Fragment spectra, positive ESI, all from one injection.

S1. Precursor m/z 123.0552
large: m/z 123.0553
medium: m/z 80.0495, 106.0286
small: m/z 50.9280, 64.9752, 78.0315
Tentatively Nicotinamide, NC(=O)c1cccnc1 or a related isomer (C6H6N2O, [M+H]+). Elutes at 219 s.
Structure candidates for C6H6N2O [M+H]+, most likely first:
- Nicotinamide, NC(=O)c1cccnc1, p=0.48
- other, p=0.52
Fragment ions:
- m/z 123.0553 C6H7N2O+ (precursor)
- m/z 106.0286 C6H4NO+ (NH3 lost)
- m/z 80.0495 C5H6N+ (HNCO lost)

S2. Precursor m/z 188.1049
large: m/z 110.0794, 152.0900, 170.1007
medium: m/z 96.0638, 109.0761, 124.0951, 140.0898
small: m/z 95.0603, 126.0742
Low-mass fragments fit 109.0761 C6H9N2+. No formula scored well. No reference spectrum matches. Elutes at 211 s.

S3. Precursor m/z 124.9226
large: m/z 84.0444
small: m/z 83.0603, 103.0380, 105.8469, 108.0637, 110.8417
No formula scored well. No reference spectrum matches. Elutes at 191 s.

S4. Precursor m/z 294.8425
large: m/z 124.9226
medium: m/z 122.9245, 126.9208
Reads as inorganic or metal-containing ion. Elutes at 193 s.

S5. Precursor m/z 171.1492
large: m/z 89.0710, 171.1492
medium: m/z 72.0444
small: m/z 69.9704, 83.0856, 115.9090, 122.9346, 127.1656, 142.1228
Tentatively 3-Cyclohexyl-1,1-dimethylurea, CN(C)C(=O)NC1CCCCC1 or a related isomer (C9H18N2O, [M+H]+). Elutes at 238 s.
Structure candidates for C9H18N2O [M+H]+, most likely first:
- 3-Cyclohexyl-1,1-dimethylurea, CN(C)C(=O)NC1CCCCC1, p=0.32
- other, p=0.68
Fragment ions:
- m/z 171.1492 C9H19N2O+ (precursor)
- m/z 142.1228 C8H16NO+ (CH3N lost)
- m/z 89.0710 C3H9N2O+ (C6H10 lost)
- m/z 83.0856 C6H11+ (C3H8N2O lost)
- m/z 72.0444 C3H6NO+ (C6H13N lost)

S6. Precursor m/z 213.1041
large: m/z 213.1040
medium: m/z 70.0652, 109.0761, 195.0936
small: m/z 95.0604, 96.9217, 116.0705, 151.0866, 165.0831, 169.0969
Neutral losses: H2O to 195.0936. Low-mass fragments fit 151.0866 C8H11N2O+, 109.0761 C6H9N2+, 95.0604 C5H7N2+, 70.0652 C4H8N+. Often a marker: 70.0652 (proline immonium); isomers are possible. No formula scored well. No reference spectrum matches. Elutes at 208 s.

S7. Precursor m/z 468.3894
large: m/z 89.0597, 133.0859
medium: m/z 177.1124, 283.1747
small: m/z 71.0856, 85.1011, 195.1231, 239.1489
C24H54NO7+; most likely C24H50O7 as [M+NH4]+. No structure assigned. Class: Organooxygen compounds. Elutes at 217 s.
Structure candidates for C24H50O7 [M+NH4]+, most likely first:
- Hexaethylene glycol monododecyl ether, CCCCCCCCCCCCOCCOCCOCCOCCOCCOCCO, p=0.21
- CCCCCCCCCCC(C)OCCOCCOCCOCCOCCOCCO (in silico), p=0.05
- other, p=0.74
Fragment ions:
- m/z 283.1747 C12H27O7+

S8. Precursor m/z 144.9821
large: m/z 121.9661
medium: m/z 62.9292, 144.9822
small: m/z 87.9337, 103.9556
Reads as inorganic or metal-containing ion. Elutes at 223 s.

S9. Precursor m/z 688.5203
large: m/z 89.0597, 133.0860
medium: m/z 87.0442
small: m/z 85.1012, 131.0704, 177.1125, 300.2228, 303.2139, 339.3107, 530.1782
C34H74NO12+; most likely C34H70O12 as [M+NH4]+. No structure assigned. Class: Organooxygen compounds. Elutes at 212 s.
Structure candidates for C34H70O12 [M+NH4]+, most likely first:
- CCCCCCCCCCCCOCCOCCOCCOCCOCCOCCOCCOCCOCCOCCOCCO, p=0.19
- CCCCCCCCCCC(C)OCCOCCOCCOCCOCCOCCOCCOCCOCCOCCOCCO (in silico), p=0.04
- other, p=0.77
Fragment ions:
- m/z 177.1125 C8H17O4+
- m/z 133.0860 C6H13O3+
- m/z 89.0597 C4H9O2+
- m/z 87.0442 C4H7O2+

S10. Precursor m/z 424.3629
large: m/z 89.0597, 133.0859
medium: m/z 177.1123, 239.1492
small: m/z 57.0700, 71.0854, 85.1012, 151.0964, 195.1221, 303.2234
[M+NH4]+ of C22H46O6; probably Laureth-5, CCCCCCCCCCCCOCCOCCOCCOCCOCCO or a near isomer. Class: Organooxygen compounds. Elutes at 208 s.
Structure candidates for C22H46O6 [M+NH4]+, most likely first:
- Laureth-5, CCCCCCCCCCCCOCCOCCOCCOCCOCCO, p=0.24
- CCCCCCCCCCC(C)OCCOCCOCCOCCOCCO, p=0.17
- CCCCCCCCCC(CC)OCCOCCOCCOCCOCCO, p=0.09
- CCCCCCCC(CCCC)OCCOCCOCCOCCOCCO, p=0.04
- other, p=0.46
Fragment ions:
- m/z 239.1492 C10H23O6+
- m/z 195.1221 C8H19O5+
- m/z 151.0964 C6H15O4+
- m/z 85.1012 C6H13+
- m/z 71.0854 C5H11+
- m/z 57.0700 C4H9+

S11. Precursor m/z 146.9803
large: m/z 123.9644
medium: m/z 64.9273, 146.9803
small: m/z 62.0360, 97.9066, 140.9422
Reads as inorganic or metal-containing ion. Elutes at 235 s.

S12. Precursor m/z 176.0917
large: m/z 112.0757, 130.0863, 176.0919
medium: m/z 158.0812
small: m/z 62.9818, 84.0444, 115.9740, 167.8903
[M+H]+ of C7H13NO4; best candidate, uncertain: 2-(ethylamino)pentanedioic acid, CCNC(CCC(=O)O)C(=O)O. Elutes at 220 s.
Structure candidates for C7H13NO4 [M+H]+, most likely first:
- 2-(ethylamino)pentanedioic acid, CCNC(CCC(=O)O)C(=O)O, p=0.53
- other, p=0.47
Fragment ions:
- m/z 176.0919 C7H14NO4+ (precursor)
- m/z 158.0812 C7H12NO3+ (H2O lost)
- m/z 130.0863 C6H12NO2+ (CH2O2 lost)
- m/z 112.0757 C6H10NO+ (CH2O2 + H2O lost)
- m/z 84.0444 C4H6NO+ (C3H8O3 lost)

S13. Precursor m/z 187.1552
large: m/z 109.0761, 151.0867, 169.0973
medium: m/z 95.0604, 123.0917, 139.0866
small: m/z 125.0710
No formula scored well. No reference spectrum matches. Elutes at 210 s.

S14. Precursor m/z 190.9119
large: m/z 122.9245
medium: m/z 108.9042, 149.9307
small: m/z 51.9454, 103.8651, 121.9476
Reads as inorganic or metal-containing ion. Elutes at 191 s.

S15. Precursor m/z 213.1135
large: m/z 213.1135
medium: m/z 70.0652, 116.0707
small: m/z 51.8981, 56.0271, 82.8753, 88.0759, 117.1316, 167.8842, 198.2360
Tentative composition C12H13N4+. This scan alone may not settle the call. Elutes at 239 s.

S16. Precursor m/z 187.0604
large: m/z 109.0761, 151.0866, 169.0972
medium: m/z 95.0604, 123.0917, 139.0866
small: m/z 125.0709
Low-mass fragments fit 109.0761 C6H9N2+, 95.0604 C5H7N2+. No formula scored well. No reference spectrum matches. Elutes at 211 s.

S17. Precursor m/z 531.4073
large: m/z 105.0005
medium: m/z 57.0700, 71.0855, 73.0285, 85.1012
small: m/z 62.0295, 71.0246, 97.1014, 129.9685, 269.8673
[M+H]+ of C30H58O5S; probably CCCCCCCCCCCCOC(=O)CCSCCC(=O)OCCCCCCC(O)CCCCC or a near isomer. Elutes at 238 s.
Structure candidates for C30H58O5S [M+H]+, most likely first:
- Didodecyl 3,3'-sulphinylbispropionate, CCCCCCCCCCCCOC(=O)CC[S+]([O-])CCC(=O)OCCCCCCCCCCCC, p=0.30
- CCCCCCCCCCCCOC(=O)CCSCCC(=O)OCCCCCCC(O)CCCCC, p=0.05
- CCCCCCCCCCCCOC(=O)CCSCC(O)C(=O)OCCCCCCCCCCCC, p=0.04
- CC(C)CCCCCCCCCOC(=O)CC[S+]([O-])CCC(=O)OCCCCCCCCCC(C)C (in silico), p=0.03
- CCCCCCCCCCCCOC(=O)CCSCCC(=O)OCCCCCCCCCCCCO (in silico), p=0.03
- other, p=0.55
Fragment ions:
- m/z 105.0005 C3H5O2S+
- m/z 97.1014 C7H13+
- m/z 85.1012 C6H13+
- m/z 73.0285 C3H5O2+
- m/z 71.0855 C5H11+
- m/z 57.0700 C4H9+

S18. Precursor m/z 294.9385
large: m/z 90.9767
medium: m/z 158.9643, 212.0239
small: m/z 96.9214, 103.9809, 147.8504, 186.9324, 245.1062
Reads as inorganic or metal-containing ion. Elutes at 220 s.

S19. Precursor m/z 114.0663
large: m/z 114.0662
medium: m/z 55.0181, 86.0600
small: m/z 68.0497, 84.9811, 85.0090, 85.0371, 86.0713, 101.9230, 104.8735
Tentative composition C4H8N3O+. Elutes at 215 s.

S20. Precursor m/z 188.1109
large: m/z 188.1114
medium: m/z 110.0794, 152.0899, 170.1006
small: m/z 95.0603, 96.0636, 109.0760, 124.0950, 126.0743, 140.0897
Composition C8H15N2O3+; not identified further. What was isolated is the M+1 isotope of that ion. Elutes at 208 s.

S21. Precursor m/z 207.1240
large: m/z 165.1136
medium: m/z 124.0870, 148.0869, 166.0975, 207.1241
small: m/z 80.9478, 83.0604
C10H15N4O+; most likely C10H14N4O as [M+H]+. No structure assigned. Elutes at 216 s.
Fragment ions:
- m/z 207.1241 C10H15N4O+ (precursor)
- m/z 166.0975 C8H12N3O+ (C2H3N lost)
- m/z 165.1136 C8H13N4+ (C2H2O lost)
- m/z 148.0869 C8H10N3+ (C2H5NO lost)
- m/z 124.0870 C6H10N3+ (C4H5NO lost)
- m/z 83.0604 C4H7N2+

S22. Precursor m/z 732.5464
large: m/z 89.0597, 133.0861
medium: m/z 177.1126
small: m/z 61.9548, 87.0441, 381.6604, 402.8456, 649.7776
Tentatively CCCCCCCCCCCCOCCOCCOCCOCCOCCOCCOCCOCCOCCOCCOCCOCCO or a related isomer (C36H74O13, [M+NH4]+). Elutes at 239 s.
Structure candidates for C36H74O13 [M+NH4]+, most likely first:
- CCCCCCCCCCCCOCCOCCOCCOCCOCCOCCOCCOCCOCCOCCOCCOCCO, p=0.35
- CCCCCCCCCCCCC(O)COCCOCCOCCOCCOCCOCCOCCOCCOCCOCCOCCO, p=0.03
- other, p=0.62
Fragment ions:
- m/z 177.1126 C8H17O4+
- m/z 133.0861 C6H13O3+
- m/z 89.0597 C4H9O2+
- m/z 87.0441 C4H7O2+

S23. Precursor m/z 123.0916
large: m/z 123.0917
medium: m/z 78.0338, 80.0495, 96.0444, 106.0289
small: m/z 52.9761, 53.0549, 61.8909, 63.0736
C7H11N2+; most likely C7H10N2 as [M+H]+. No structure assigned. Elutes at 213 s.

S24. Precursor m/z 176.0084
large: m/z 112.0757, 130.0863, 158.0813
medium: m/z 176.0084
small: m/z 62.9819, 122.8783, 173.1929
No formula scored well. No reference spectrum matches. Elutes at 211 s.

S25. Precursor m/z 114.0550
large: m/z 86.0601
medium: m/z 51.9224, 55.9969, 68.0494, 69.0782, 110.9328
Composition C5H8NO2+; not identified further. Elutes at 222 s.
Structure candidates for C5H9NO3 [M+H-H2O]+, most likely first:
- 5-aminolevulinic acid, NCC(=O)CCC(=O)O, p=0.26
- other, p=0.74
Fragment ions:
- m/z 86.0601 C4H8NO+ (CO lost)
- m/z 68.0494 C4H6N+ (CH2O2 lost)

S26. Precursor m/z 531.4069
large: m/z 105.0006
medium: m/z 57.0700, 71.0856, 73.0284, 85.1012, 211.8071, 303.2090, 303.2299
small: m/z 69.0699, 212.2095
[M+H]+ of C30H58O5S; probably CCCCCCCCCCCCOC(=O)CCSCCC(=O)OCCCCCCC(O)CCCCC or a near isomer. This scan alone may not settle the call. Elutes at 214 s.
Structure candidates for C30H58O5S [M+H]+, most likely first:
- Didodecyl 3,3'-sulphinylbispropionate, CCCCCCCCCCCCOC(=O)CC[S+]([O-])CCC(=O)OCCCCCCCCCCCC, p=0.30
- CCCCCCCCCCCCOC(=O)CCSCCC(=O)OCCCCCCC(O)CCCCC, p=0.04
- CCCCCCCCCCCCOC(=O)CCSCC(O)C(=O)OCCCCCCCCCCCC, p=0.03
- other, p=0.63
Fragment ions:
- m/z 105.0006 C3H5O2S+
- m/z 85.1012 C6H13+
- m/z 73.0284 C3H5O2+
- m/z 71.0856 C5H11+
- m/z 69.0699 C5H9+
- m/z 57.0700 C4H9+

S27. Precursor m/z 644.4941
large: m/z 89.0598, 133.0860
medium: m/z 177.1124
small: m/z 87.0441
C32H70NO11+; most likely C32H66O11 as [M+NH4]+. No structure assigned. Class: Organooxygen compounds. Elutes at 237 s.
Structure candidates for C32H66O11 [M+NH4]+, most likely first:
- CCCCCCCCCCCCOCCOCCOCCOCCOCCOCCOCCOCCOCCOCCO, p=0.20
- CC(C)CC(C)CC(CC(C)C)OCCOCCOCCOCCOCCOCCOCCOCCOCCOCCO, p=0.06
- CCCCCCCCCCC(C)OCCOCCOCCOCCOCCOCCOCCOCCOCCOCCO (in silico), p=0.04
- other, p=0.70
Fragment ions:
- m/z 177.1124 C8H17O4+
- m/z 133.0860 C6H13O3+
- m/z 89.0598 C4H9O2+
- m/z 87.0441 C4H7O2+

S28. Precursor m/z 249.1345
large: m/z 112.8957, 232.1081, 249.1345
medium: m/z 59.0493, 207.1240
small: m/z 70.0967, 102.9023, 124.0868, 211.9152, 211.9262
Neutral losses: NH3 to 232.1081, C2H2O to 207.1240. Low-mass fragments fit 124.0868 C6H10N3+, 59.0493 C3H7O+. No formula scored well. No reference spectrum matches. Elutes at 205 s.

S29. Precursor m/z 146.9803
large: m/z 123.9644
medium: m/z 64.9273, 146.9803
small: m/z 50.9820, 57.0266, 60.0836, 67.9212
Reads as inorganic or metal-containing ion. Elutes at 196 s.

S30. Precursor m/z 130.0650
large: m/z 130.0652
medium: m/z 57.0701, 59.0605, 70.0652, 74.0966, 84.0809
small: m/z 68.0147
Tentative composition C9H8N+. Elutes at 205 s.

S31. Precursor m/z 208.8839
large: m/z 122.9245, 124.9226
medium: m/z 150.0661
Reads as inorganic or metal-containing ion. Elutes at 191 s.

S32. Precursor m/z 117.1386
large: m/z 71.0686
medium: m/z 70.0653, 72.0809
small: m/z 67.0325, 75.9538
Tentative composition C6H17N2+. Some main peaks are unassigned, so the spectrum may be mixed. Elutes at 198 s.

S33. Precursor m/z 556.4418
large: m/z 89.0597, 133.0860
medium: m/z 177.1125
Tentatively Octaethylene glycol monododecyl ether, CCCCCCCCCCCCOCCOCCOCCOCCOCCOCCOCCOCCO or a related isomer (C28H58O9, [M+NH4]+). Elutes at 235 s.
Structure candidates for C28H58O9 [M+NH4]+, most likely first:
- Octaethylene glycol monododecyl ether, CCCCCCCCCCCCOCCOCCOCCOCCOCCOCCOCCOCCO, p=0.41
- other, p=0.59
Fragment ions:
- m/z 177.1125 C8H17O4+
- m/z 133.0860 C6H13O3+
- m/z 89.0597 C4H9O2+

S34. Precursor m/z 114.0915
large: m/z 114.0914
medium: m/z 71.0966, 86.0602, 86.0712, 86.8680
Composition C6H12NO+; not identified further. This scan alone may not settle the call. Elutes at 207 s.

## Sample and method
Organism or sample type: Komagataella phaffii
MS platform: Q Exactive HF
Study design: HILIC LC-MS/MS metabolomics of the yeast Komagataella phaffii, acquired in positive ion mode on a Q Exactive HF. The dataset holds a single run, so it supports no group comparison.
Method: HILIC BEH Amide, positive mode, ddMS2, Q Exactive HF
Carbon isotope: 12C (unlabelled)
Project: Komagataella phaffii metabolites BEH Amide 10mM HCOONH4 15min
MassIVE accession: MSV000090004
